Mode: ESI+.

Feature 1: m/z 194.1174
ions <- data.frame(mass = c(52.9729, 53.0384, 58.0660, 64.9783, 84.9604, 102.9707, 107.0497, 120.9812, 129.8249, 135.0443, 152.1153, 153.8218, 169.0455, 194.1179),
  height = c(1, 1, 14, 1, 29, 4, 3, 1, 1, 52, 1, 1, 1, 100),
  annotation = c(NA, NA, "C3H8N+", NA, NA, NA, "C7H7O+ loss of C4H9NO", NA, NA, "C8H7O2+ loss of C3H9N", NA, NA, NA, "C11H16NO2+ (precursor)"))
[M]+ of C11H16NO2; best candidate, uncertain: (4-carboxyphenyl)methyl-trimethylazanium, C[N+](C)(C)Cc1ccc(C(=O)O)cc1.
Possible structures for C11H16NO2 [M]+ (probability): (4-carboxyphenyl)methyl-trimethylazanium, C[N+](C)(C)Cc1ccc(C(=O)O)cc1, p=53%; (3-carboxyphenyl)methyl-trimethylazanium, C[N+](C)(C)Cc1cccc(C(=O)O)c1, p=5%; other, p=42%

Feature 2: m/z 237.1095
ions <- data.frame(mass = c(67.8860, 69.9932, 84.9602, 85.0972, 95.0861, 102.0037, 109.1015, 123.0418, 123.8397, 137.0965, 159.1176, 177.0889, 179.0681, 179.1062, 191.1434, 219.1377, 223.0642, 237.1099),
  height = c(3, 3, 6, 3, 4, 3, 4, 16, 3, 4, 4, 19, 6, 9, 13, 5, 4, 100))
Tentative composition C11H18NaO4+. This spectrum alone may not be enough to confirm it.

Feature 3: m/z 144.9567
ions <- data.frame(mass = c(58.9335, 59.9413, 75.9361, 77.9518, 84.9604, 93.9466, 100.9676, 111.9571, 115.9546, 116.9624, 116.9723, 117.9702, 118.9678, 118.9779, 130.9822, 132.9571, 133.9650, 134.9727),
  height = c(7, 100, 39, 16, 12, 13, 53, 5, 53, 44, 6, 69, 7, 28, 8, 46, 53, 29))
Likely inorganic or metal-containing ion.

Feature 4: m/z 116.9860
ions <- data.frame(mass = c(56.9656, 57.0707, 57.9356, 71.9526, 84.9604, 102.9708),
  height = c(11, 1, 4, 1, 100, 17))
Likely inorganic or metal-containing ion.

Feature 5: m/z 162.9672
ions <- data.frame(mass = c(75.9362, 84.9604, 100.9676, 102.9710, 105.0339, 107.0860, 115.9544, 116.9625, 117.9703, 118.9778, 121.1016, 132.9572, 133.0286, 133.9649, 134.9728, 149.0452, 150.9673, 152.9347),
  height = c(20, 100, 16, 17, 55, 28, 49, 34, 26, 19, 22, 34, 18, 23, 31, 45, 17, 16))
Likely inorganic or metal-containing ion.

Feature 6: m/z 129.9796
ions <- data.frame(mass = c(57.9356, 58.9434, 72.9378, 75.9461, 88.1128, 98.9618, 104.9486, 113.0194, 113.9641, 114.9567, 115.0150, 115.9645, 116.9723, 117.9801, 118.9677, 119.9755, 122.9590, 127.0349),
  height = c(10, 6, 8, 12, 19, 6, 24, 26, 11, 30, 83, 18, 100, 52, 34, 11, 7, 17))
Likely inorganic or metal-containing ion.

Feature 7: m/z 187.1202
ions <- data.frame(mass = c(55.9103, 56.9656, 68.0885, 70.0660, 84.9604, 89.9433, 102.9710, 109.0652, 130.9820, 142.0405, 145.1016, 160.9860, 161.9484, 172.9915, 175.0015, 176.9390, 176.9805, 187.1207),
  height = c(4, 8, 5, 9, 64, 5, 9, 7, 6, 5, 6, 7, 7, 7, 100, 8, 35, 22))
Fragments with one fitting formula: 70.0660 C4H8N+.

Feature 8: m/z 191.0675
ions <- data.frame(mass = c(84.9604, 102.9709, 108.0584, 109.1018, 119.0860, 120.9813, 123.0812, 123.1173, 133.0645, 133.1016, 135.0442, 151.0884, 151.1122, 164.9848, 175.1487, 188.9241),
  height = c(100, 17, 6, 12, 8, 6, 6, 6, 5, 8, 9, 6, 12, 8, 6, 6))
Tentative composition C9H12NaO3+. Possibly formed in the source. Much of the strong signal is not assigned to this ion.

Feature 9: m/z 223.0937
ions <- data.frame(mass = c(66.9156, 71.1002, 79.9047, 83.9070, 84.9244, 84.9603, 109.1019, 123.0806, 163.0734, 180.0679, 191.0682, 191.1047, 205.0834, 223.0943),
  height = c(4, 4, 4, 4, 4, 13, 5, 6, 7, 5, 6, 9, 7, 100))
Tentative composition C10H16NaO4+.

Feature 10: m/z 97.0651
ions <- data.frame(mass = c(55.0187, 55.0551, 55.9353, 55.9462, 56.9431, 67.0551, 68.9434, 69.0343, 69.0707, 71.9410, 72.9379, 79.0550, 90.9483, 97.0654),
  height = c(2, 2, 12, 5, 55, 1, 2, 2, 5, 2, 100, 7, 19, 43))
Tentative composition C6H9O+. This spectrum alone may not be enough to confirm it. Much of the strong signal is not assigned to this ion.

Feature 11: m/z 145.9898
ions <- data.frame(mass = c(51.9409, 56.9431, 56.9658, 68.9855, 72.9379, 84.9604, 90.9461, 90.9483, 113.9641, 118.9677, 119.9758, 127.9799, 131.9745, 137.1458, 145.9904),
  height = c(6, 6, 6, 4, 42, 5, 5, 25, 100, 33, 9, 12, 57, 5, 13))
Likely inorganic or metal-containing ion.

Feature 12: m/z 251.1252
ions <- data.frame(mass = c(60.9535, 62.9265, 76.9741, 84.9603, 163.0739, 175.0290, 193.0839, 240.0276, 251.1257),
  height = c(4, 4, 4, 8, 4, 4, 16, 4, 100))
Tentative composition C12H20NaO4+.

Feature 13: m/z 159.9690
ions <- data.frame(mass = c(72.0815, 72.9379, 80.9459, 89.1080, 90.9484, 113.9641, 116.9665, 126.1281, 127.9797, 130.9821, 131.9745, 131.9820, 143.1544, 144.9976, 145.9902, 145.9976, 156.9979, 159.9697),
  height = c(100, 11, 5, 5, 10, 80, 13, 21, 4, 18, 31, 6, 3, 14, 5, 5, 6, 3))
Losses from the precursor: CO to 131.9745, CH2O2 to 113.9641.

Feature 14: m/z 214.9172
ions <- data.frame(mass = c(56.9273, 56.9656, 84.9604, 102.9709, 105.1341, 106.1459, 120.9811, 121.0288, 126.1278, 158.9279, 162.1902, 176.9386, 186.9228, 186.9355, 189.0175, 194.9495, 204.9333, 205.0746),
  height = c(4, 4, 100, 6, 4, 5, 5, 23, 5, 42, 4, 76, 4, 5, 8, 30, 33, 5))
Likely inorganic or metal-containing ion.

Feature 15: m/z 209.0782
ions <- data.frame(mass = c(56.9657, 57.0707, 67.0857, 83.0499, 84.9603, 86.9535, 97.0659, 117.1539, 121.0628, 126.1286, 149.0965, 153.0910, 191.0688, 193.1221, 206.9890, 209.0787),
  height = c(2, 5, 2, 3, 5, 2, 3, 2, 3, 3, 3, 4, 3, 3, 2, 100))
Tentative composition C9H14NaO4+.

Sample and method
Instrument: Q Exactive
Study design: Chemical standards were run on a Q Exactive to build reference MS/MS spectra for a GNPS library using the MSMS-Chooser workflow. Each run is a well of a plate holding one standard; there is no experimental comparison.
Preparation in this study: Chemical standards in a 96-well plate analysed by LC-MS/MS on a Q Exactive, positive mode.
Method: positive mode, Q Exactive
Run type: standard
Material: chemical standard
Project: MSMS-Chooser - GNPS00004
